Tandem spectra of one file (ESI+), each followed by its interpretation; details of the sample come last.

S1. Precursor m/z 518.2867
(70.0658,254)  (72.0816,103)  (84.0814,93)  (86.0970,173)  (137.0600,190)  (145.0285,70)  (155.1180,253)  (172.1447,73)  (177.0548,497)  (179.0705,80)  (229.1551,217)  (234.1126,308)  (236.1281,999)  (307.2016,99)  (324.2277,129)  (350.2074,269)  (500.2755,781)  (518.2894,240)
Small ions: 172.1447 C8H18N3O+, 155.1180 C8H15N2O+, 86.0970 C5H12N+, 84.0814 C5H10N+, 70.0658 C4H8N+. Commonly read as 86.0970 (leucine or isoleucine immonium), 70.0658 (proline immonium), though other structures fit. Tentative formulas, best first: C27H40N3O7+, score 0.45. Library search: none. RT = 2.4 min

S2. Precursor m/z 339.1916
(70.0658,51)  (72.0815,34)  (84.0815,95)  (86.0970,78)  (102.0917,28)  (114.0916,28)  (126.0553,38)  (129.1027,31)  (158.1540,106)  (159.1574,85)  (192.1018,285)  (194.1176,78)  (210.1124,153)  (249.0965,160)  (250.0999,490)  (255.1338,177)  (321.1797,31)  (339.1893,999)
Tentative formulas, best first: C17H27N2O5+, score 0.82. Top candidate: [M+H]+ of C17H26N2O5. If C17H27N2O5+: fragment formulas: 255.1338 C12H19N2O4+, 210.1124 C11H16NO3+, 194.1176 C11H16NO2+, 192.1018 C11H14NO2+, 158.1540 C9H20NO+, 129.1027 C6H13N2O+, 126.0553 C6H8NO2+, 114.0916 C6H12NO+, 102.0917 C5H12NO+, 86.0970 C5H12N+, 84.0815 C5H10N+, 72.0815 C4H10N+, 70.0658 C4H8N+. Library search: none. RT = 2.4 min

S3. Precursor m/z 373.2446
(70.0659,89)[C4H8N+]  (72.0815,78)[C4H10N+]  (83.0609,141)[C4H7N2+]  (84.0451,126)[C4H6NO+]  (84.0815,144)[C5H10N+]  (86.0970,999)[C5H12N+]  (101.0715,79)[C4H9N2O+]  (129.0663,111)[C5H9N2O2+]  (129.1023,122)[C6H13N2O+]  (132.1021,528)[C6H14NO2+]  (141.0660,71)[C6H9N2O2+]  (196.1446,581)[C10H18N3O+]  (197.1287,397)[C10H17N2O2+]  (214.1548,187)[C10H20N3O2+]  (224.1390,216)[C11H18N3O2+]  (225.1236,47)[C11H17N2O3+]  (242.1495,94)[C11H20N3O3+]  (355.2342,241)[C17H31N4O4+]
[M+H]+ of C17H32N4O5; a weak lead is Gln-Leu-Ile, CCC(C)C(NC(=O)C(CC(C)C)NC(=O)C(N)CCC(N)=O)C(=O)O or something close to it. RT = 2.4 min.
Possible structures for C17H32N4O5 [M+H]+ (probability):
Gln-Ile-Leu, CCC(C)C(NC(=O)C(N)CCC(N)=O)C(=O)NC(CC(C)C)C(=O)O (0.08)
Gln-Leu-Ile, CCC(C)C(NC(=O)C(CC(C)C)NC(=O)C(N)CCC(N)=O)C(=O)O (0.05)
Gln-Leu-Leu, CC(C)CC(NC(=O)C(CC(C)C)NC(=O)C(N)CCC(N)=O)C(=O)O (0.05)
other (0.82)

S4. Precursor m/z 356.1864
(58.0660,205)[C3H8N+]  (70.0659,145)[C4H8N+]  (72.0815,371)[C4H10N+]  (84.0453,41)[C4H6NO+]  (84.0815,121)[C5H10N+]  (86.0971,333)[C5H12N+]  (110.0719,45)  (116.0710,38)[C5H10NO2+]  (132.1020,116)[C6H14NO2+]  (134.0607,45)[C8H8NO+]  (197.1295,69)  (200.0181,48)  (231.1393,77)  (296.1060,40)  (311.1276,41)[C19H19O4+]  (338.2245,47)  (339.0995,76)  (356.1871,999)[precursor]
Best ion formula, uncertain: C21H26NO4+. This scan alone may not settle the call. RT = 2.4 min.
Possible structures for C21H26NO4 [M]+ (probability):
COC1=CC23CC[N+](C)(C)C(Cc4cc(OC)c(OC)cc42)C3=CC1=O (in silico) (0.12)
COC1=CC23CC[N+](C)(C)C(Cc4ccc(OC)c(OC)c42)C3=CC1=O (0.04)
other (0.84)

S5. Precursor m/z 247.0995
(61.0057,42)  (69.0708,49)[C5H9+]  (70.0659,190)[C4H8N+]  (72.0815,137)[C4H10N+]  (84.0815,77)[C5H10N+]  (86.0970,142)[C5H12N+]  (95.0854,33)[C7H11+]  (120.0813,155)[C8H10N+]  (122.0607,37)  (124.0870,150)  (155.0490,39)[C8H10ClN+•]  (179.0374,160)[C9H8ClN2+]  (187.1117,98)  (201.1267,80)  (219.1490,54)  (229.0981,95)  (229.1228,62)  (247.0994,999)[precursor]
C14H16ClN2+; most likely C14H15ClN2 as [M+H]+. No structure assigned. Class: Quinolines and derivatives. This scan alone may not settle the call. RT = 2.5 min.
Possible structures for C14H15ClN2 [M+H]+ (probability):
7-chloro-N-pent-4-en-2-ylquinolin-4-amine, C=CCC(C)Nc1ccnc2cc(Cl)ccc12 (0.30)
other (0.70)

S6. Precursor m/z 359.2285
(70.0660,47)[C4H8N+]  (72.0815,42)[C4H10N+]  (84.0813,54)[C5H10N+]  (86.0970,758)[C5H12N+]  (87.0558,52)[C3H7N2O+]  (129.1024,48)[C6H13N2O+]  (132.1021,76)[C6H14NO2+]  (141.1024,147)[C7H13N2O+]  (155.1179,222)[C8H15N2O+]  (183.1129,209)[C9H15N2O2+]  (200.1395,999)[C9H18N3O2+]  (202.0560,70)  (228.1344,212)[C10H18N3O3+]  (325.1756,49)
[M+H]+ of C16H30N4O5; a weak lead is Asn-Leu-Ile, CCC(C)C(NC(=O)C(CC(C)C)NC(=O)C(N)CC(N)=O)C(=O)O or something close to it. RT = 2.5 min

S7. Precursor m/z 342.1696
(58.0660,453)[C3H8N+]  (69.0708,73)[C5H9+]  (70.0658,352)[C4H8N+]  (72.0816,164)[C4H10N+]  (84.0815,402)[C5H10N+]  (86.0970,999)[C5H12N+]  (110.0721,97)  (116.0710,599)[C5H10NO2+]  (120.0813,87)[C8H10N+]  (171.1135,93)  (183.1136,80)  (199.1800,273)  (227.1770,96)  (229.1555,101)  (265.0860,325)[C17H13O3+]  (282.0913,132)  (297.1116,486)[C18H17O4+]  (342.1702,841)[precursor]
C20H24NO4+; most likely C20H24NO4 as [M]+. No structure assigned. RT = 2.5 min.
Possible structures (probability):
Magnoflorine, COc1cc2c3c(c1[O-])-c1c(ccc(OC)c1O)CC3[N+](C)(C)CC2 as [M]+ (0.11)
COc1cc2c(cc1O)CC1c3c(cc(O)c(OC)c3-2)CC[N+]1(C)C as [M]+ (0.07)
CCN1CCc2cc(OC)c(O)c3c2C1Cc1cc(O)c(OC)cc1-3 as [M+H]+ (0.06)
COc1ccc2c(c1O)-c1c(OC)c(O)cc3c1C(C2)[N+](C)(C)CC3 as [M]+ (0.05)
COc1cc2c3c(c1O)-c1c(ccc(O)c1OC)CC3[N+](C)(C)CC2 as [M]+ (0.04)
other (0.67)

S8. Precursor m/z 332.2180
(60.0453,48)[C2H6NO+]  (86.0971,416)[C5H12N+]  (87.0559,85)[C3H7N2O+]  (128.1071,44)[C7H14NO+]  (132.1021,67)[C6H14NO2+]  (173.1286,999)[C8H17N2O2+]  (201.1236,214)[C9H17N2O3+]
[M+H]+ of C15H29N3O5; a weak lead is Ser-Ile-Leu, CCC(C)C(NC(=O)C(N)CO)C(=O)NC(CC(C)C)C(=O)O or something close to it. Class: Carboxylic acids and derivatives. RT = 2.5 min.
Possible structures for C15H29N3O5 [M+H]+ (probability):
Ser-Ile-Ile, CCC(C)C(NC(=O)C(NC(=O)C(N)CO)C(C)CC)C(=O)O (0.16)
Ser-Ile-Leu, CCC(C)C(NC(=O)C(N)CO)C(=O)NC(CC(C)C)C(=O)O (0.10)
Ser-Leu-Leu, CC(C)CC(NC(=O)C(CC(C)C)NC(=O)C(N)CO)C(=O)O (0.04)
Ser-Leu-Ile, CCC(C)C(NC(=O)C(CC(C)C)NC(=O)C(N)CO)C(=O)O (0.04)
other (0.66)

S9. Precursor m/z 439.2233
(70.0659,85)[C4H8N+]  (72.0815,48)[C4H10N+]  (84.0813,74)[C5H10N+]  (86.0971,99)[C5H12N+]  (120.0810,46)[C8H10N+]  (124.0761,166)[C7H10NO+]  (138.0914,99)[C8H12NO+]  (242.1177,137)[C15H16NO2+]  (243.1256,168)[C15H17NO2+•]  (298.1443,163)[C18H20NO3+]  (302.1384,47)[C17H20NO4+]  (316.1545,999)[C18H22NO4+]  (421.0991,43)  (439.2217,544)[precursor]
Best ion formula, uncertain: C25H31N2O5+. RT = 2.5 min

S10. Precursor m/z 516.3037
(70.0658,402)[C4H8N+]  (72.0815,380)[C4H10N+]  (84.0450,97)[C4H6NO+]  (84.0815,191)[C5H10N+]  (86.0970,999)[C5H12N+]  (87.0448,89)[C4H7O2+]  (89.0602,320)[C4H9O2+]  (99.0444,97)[C5H7O2+]  (111.0446,104)[C6H7O2+]  (120.0810,108)[C8H10N+]  (129.1025,101)[C6H13N2O+]  (133.0862,187)[C6H13O3+]  (136.0759,198)[C8H10NO+]  (143.1176,111)[C7H15N2O+]  (171.1132,86)[C8H15N2O2+]  (185.1292,127)[C9H17N2O2+]  (185.1651,156)[C10H21N2O+]  (498.1354,100)
C23H42N5O8+; most likely C23H41N5O8 as [M+H]+. No structure assigned. This scan alone may not settle the call. RT = 2.6 min

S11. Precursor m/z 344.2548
(72.0815,229)[C4H10N+]  (86.0970,999)[C5H12N+]  (185.1650,351)[C10H21N2O+]  (199.1805,203)[C11H23N2O+]  (213.1596,103)[C11H21N2O2+]  (227.1756,105)[C12H23N2O2+]  (231.1709,48)[C11H23N2O3+]  (309.0503,129)  (327.0611,87)
[M+H]+ of C17H33N3O4; a weak lead is Val-Leu-Ile, CCC(C)C(NC(=O)C(CC(C)C)NC(=O)C(N)C(C)C)C(=O)O or something close to it. Class: Polypeptides. RT = 2.6 min

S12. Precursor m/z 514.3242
(70.0659,834)[C4H8N+]  (72.0818,108)[C4H10N+]  (84.0448,70)[C4H6NO+]  (84.0814,228)[C5H10N+]  (86.0970,504)[C5H12N+]  (116.0709,87)[C5H10NO2+]  (136.0761,70)[C8H10NO+]  (141.1021,96)[C7H13N2O+]  (157.1338,77)[C8H17N2O+]  (169.0973,125)[C8H13N2O2+]  (187.1082,118)[C8H15N2O3+]  (187.1442,426)[C9H19N2O2+]  (201.1240,87)[C9H17N2O3+]  (206.1179,107)[C12H16NO2+]  (215.1397,257)[C10H19N2O3+]  (217.1188,86)[C9H17N2O4+]  (229.1548,999)[C11H21N2O3+]  (300.1920,163)[C14H26N3O4+]
C24H44N5O7+; most likely C24H43N5O7 as [M+H]+. No structure assigned. Class: Polypeptides. RT = 2.6 min

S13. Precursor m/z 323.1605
(70.0659,44)[C4H8N+]  (72.0817,43)[C4H10N+]  (84.0814,75)[C5H10N+]  (86.0972,90)[C5H12N+]  (124.0759,353)[C7H10NO+]  (130.0652,141)[C9H8N+]  (136.0754,96)[C8H10NO+]  (144.0815,53)[C10H10N+]  (164.0707,999)[C9H10NO2+]  (182.0813,778)[C9H12NO3+]
Best ion formula, uncertain: C16H23N2O5+. RT = 2.7 min

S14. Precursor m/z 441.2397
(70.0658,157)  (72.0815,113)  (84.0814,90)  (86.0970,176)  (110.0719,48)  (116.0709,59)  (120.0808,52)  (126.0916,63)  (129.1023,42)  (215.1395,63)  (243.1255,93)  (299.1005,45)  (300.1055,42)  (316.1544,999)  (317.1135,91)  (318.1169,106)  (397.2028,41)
Small ions: 126.0916 C7H12NO+, 120.0808 C8H10N+, 116.0709 C5H10NO2+, 86.0970 C5H12N+, 84.0814 C5H10N+, 72.0815 C4H10N+, 70.0658 C4H8N+. Commonly read as 86.0970 (leucine or isoleucine immonium), 70.0658 (proline immonium), though other structures fit. No confident formula. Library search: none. RT = 2.7 min

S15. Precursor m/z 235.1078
(94.0530,109)[C5H6N2+•]  (95.0496,57)[C6H7O+]  (141.0005,115)  (147.0917,117)[C9H11N2+]  (169.0760,57)[C11H9N2+]  (173.0710,37)[C10H9N2O+]  (189.1023,122)[C11H13N2O+]  (191.0816,544)[C10H11N2O2+]  (217.0972,776)[C12H13N2O2+]  (235.1077,999)[precursor]
[M+H]+ of C12H14N2O3; best candidate, uncertain: 4-(2-hydroxyethyl)-6,7-dimethyl-1H-quinoxaline-2,3-dione, Cc1cc2[nH]c(=O)c(=O)n(CCO)c2cc1C. RT = 2.7 min.
Possible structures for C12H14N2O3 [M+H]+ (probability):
4-(2-hydroxyethyl)-6,7-dimethyl-1H-quinoxaline-2,3-dione, Cc1cc2[nH]c(=O)c(=O)n(CCO)c2cc1C (0.54)
other (0.46)

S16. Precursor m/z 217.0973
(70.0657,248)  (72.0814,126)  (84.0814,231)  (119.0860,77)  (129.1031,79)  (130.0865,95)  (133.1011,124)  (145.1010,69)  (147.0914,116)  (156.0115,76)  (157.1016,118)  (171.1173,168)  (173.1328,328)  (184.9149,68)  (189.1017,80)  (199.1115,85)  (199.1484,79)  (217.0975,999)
Best ion formula, uncertain: C12H13N2O2+. Another ion of the same compound would help confirm this. RT = 2.7 min

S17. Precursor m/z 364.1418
(70.0657,27)[C4H8N+]  (76.0399,23)[C2H6NO2+]  (84.0814,22)[C5H10N+]  (86.0605,27)[C4H8NO+]  (86.0969,28)[C5H12N+]  (88.0398,82)[C3H6NO2+]  (98.0970,39)[C6H12N+]  (108.0450,28)[C6H6NO+]  (120.0812,31)[C8H10N+]  (142.1231,26)[C8H16NO+]  (144.1021,118)[C7H14NO2+]  (156.0114,102)  (179.0371,209)[C9H8ClN2+]  (186.1134,38)[C9H16NO3+]  (208.9874,54)[C9H4ClNO3+•]  (320.1517,30)[C17H23ClN3O+]  (322.1302,27)  (364.1422,999)[precursor]
C18H23ClN3O3+; most likely C18H22ClN3O3 as [M+H]+. No structure assigned. RT = 2.7 min

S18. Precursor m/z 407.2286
(70.0658,174)[C4H8N+]  (72.0816,115)[C4H10N+]  (83.0610,206)[C4H7N2+]  (84.0452,173)[C4H6NO+]  (84.0815,154)[C5H10N+]  (86.0970,999)[C5H12N+]  (101.0718,108)[C4H9N2O+]  (120.0810,754)[C8H10N+]  (129.0662,160)[C5H9N2O2+]  (132.1017,181)[C6H14NO2+]  (157.1334,223)[C8H17N2O+]  (166.0864,689)[C9H12NO2+]  (196.1445,530)[C10H18N3O+]  (197.1286,341)[C10H17N2O2+]  (214.1550,269)[C10H20N3O2+]  (224.1390,264)[C11H18N3O2+]  (242.1501,113)[C11H20N3O3+]  (389.2181,229)[C20H29N4O4+]
[M+H]+ of C20H30N4O5; a weak lead is Gln-Leu-Phe, CC(C)CC(NC(=O)C(N)CCC(N)=O)C(=O)NC(Cc1ccccc1)C(=O)O or something close to it. RT = 2.7 min.
Possible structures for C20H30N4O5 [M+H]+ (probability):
Gln-Leu-Phe, CC(C)CC(NC(=O)C(N)CCC(N)=O)C(=O)NC(Cc1ccccc1)C(=O)O (0.43)
Gln-Ile-Phe, CCC(C)C(NC(=O)C(N)CCC(N)=O)C(=O)NC(Cc1ccccc1)C(=O)O (0.12)
other (0.45)

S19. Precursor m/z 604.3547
(69.0342,118)[C4H5O+]  (70.0657,152)  (72.0814,117)  (83.0497,99)[C5H7O+]  (84.0813,95)  (86.0969,181)  (87.0447,407)[C4H7O2+]  (89.0603,999)[C4H9O2+]  (99.0446,279)[C5H7O2+]  (111.0445,178)[C6H7O2+]  (131.0706,104)[C6H11O3+]  (133.0861,531)[C6H13O3+]  (155.0703,177)[C8H11O3+]  (159.0913,77)  (173.0811,85)[C8H13O4+]  (177.1122,94)[C8H17O4+]  (180.1016,64)[C10H14NO2+]  (195.1225,62)[C8H19O5+]
C26H54NO14+; most likely C26H50O14 as [M+NH4]+. No structure assigned. RT = 2.7 min.
Possible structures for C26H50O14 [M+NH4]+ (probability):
OCCOCCOCCOCCOCCOC1COC2C(OCCOCCOCCOCCOCCO)COC12 (in silico) (0.11)
OCCOCCOCCOCCOCCOCCOC1COC2C(OCCOCCOCCOCCO)COC12 (in silico) (0.04)
other (0.85)

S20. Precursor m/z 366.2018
(60.0452,110)[C2H6NO+]  (70.0658,75)[C4H8N+]  (72.0815,170)[C4H10N+]  (84.0814,44)[C5H10N+]  (86.0970,603)[C5H12N+]  (87.0557,128)[C3H7N2O+]  (120.0811,349)[C8H10N+]  (128.1071,41)[C7H14NO+]  (162.0914,91)[C10H12NO+]  (166.0860,137)[C9H12NO2+]  (173.1285,999)[C8H17N2O2+]  (181.0342,72)  (185.1646,129)[C10H21N2O+]  (201.1234,164)[C9H17N2O3+]  (207.1128,598)[C11H15N2O2+]  (235.1076,81)[C12H15N2O3+]  (253.1522,91)
[M+H]+ of C18H27N3O5; a weak lead is Ser-Leu-Phe, CC(C)CC(NC(=O)C(N)CO)C(=O)NC(Cc1ccccc1)C(=O)O or something close to it. Class: Polypeptides. RT = 2.7 min.
Possible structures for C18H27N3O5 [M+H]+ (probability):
Ser-Leu-Phe, CC(C)CC(NC(=O)C(N)CO)C(=O)NC(Cc1ccccc1)C(=O)O (0.26)
Ser-Ile-Phe, CCC(C)C(NC(=O)C(N)CO)C(=O)NC(Cc1ccccc1)C(=O)O (0.07)
other (0.67)

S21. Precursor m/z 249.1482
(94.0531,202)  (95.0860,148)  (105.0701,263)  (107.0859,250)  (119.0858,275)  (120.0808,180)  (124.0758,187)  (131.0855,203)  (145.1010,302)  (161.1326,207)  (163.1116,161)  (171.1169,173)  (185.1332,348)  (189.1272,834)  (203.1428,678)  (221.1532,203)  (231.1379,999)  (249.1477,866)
Precursor loses H2O to 231.1379, CH2O2 to 203.1428, C2H4O2 to 189.1272, CH2O2 + H2O to 185.1332. Small ions: 171.1169 C13H15+, 161.1326 C12H17+, 145.1010 C11H13+, 131.0855 C10H11+, 119.0858 C9H11+, 107.0859 C8H11+, 105.0701 C8H9+, 95.0860 C7H11+. No confident formula. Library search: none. RT = 2.8 min

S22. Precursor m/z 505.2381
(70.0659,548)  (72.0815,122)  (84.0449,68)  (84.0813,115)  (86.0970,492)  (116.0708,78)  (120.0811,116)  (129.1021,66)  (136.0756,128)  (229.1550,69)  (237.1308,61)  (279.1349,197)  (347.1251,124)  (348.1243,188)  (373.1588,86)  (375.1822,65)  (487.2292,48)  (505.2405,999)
Small ions: 136.0756 C8H10NO+, 129.1021 C6H13N2O+, 120.0811 C8H10N+, 116.0708 C5H10NO2+, 86.0970 C5H12N+, 84.0813 C5H10N+, 84.0449 C4H6NO+, 72.0815 C4H10N+, 70.0659 C4H8N+. Commonly read as 136.0756 (tyrosine immonium), 120.0811 (phenylalanine immonium), 86.0970 (leucine or isoleucine immonium), though other structures fit. No confident formula. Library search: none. RT = 2.8 min

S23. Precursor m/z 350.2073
(70.0658,82)[C4H8N+]  (84.0814,86)[C5H10N+]  (86.0970,962)[C5H12N+]  (119.0858,163)[C9H11+]  (120.0811,699)[C8H10N+]  (126.0914,47)[C7H12NO+]  (132.1019,51)[C6H14NO2+]  (157.1336,999)[C8H17N2O+]  (166.0864,180)[C9H12NO2+]  (185.1287,288)[C9H17N2O2+]  (191.1181,250)[C11H15N2O+]  (203.1391,56)[C9H19N2O3+]  (219.1126,115)[C12H15N2O2+]  (247.0997,96)  (279.1703,42)[C15H23N2O3+]
C18H28N3O4+; most likely C18H27N3O4 as [M+H]+. No structure assigned. Class: Polypeptides. RT = 2.8 min.
Possible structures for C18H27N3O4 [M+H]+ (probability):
Ala-Ile-Phe, CCC(C)C(NC(=O)C(C)N)C(=O)NC(Cc1ccccc1)C(=O)O (0.08)
Leu-Ala-Phe, CC(C)CC(N)C(=O)NC(C)C(=O)NC(Cc1ccccc1)C(=O)O (0.05)
other (0.87)

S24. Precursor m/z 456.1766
(70.0659,45)[C4H8N+]  (86.0968,60)[C5H12N+]  (190.0863,93)[C11H12NO2+]  (207.0760,95)[C10H11N2O3+]  (275.1382,72)  (283.0712,104)[C15H11N2O4+]  (301.0820,256)[C15H13N2O5+]  (319.0927,547)[C15H15N2O6+]  (360.1350,47)[C21H18N3O3+]  (377.1515,59)[C22H21N2O4+]  (393.1455,148)[C22H21N2O5+]  (402.1465,195)[C23H20N3O4+]  (411.1566,93)[C22H23N2O6+]  (420.1591,547)  (421.1399,188)[C23H21N2O6+]  (438.1720,999)  (439.1505,418)[C23H23N2O7+]  (456.1818,106)[precursor]
Composition C23H26N3O7+; not identified further. RT = 2.9 min.
Possible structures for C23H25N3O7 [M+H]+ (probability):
CN(C)c1ccc(O)c2c(O)c3c(cc12)CC1C(N(C)C)C(=O)C(C(N)=O)=C(O)C1(O)C3=O (0.12)
NC(=O)C1=C(O)C2(O)C(=O)C3=C(O)c4c(O)ccc(N5CCCC5)c4CC3CC2C(N)C1=O (0.07)
other (0.81)

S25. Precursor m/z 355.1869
(55.0550,63)[C4H7+]  (83.0863,103)[C6H11+]  (84.0814,60)[C5H10N+]  (126.0916,214)[C7H12NO+]  (136.0759,40)[C8H10NO+]  (180.0657,85)[C9H10NO3+]  (196.0970,999)[C10H14NO3+]  (198.0760,109)[C9H12NO4+]  (212.0921,112)[C10H14NO4+]
Best ion formula, uncertain: C17H27N2O6+. Another ion of the same compound would help confirm this. RT = 2.9 min

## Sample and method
Organism: Homo sapiens
Instrument: Q Exactive
Sample metadata: time: visit T3; treatment: anti-inflammatory diet; clinical group: rheumatoid arthritis; material: feces; extract: methanol-water (1:1); method: C18 reverse phase, ESI positive, Q Exactive
Title: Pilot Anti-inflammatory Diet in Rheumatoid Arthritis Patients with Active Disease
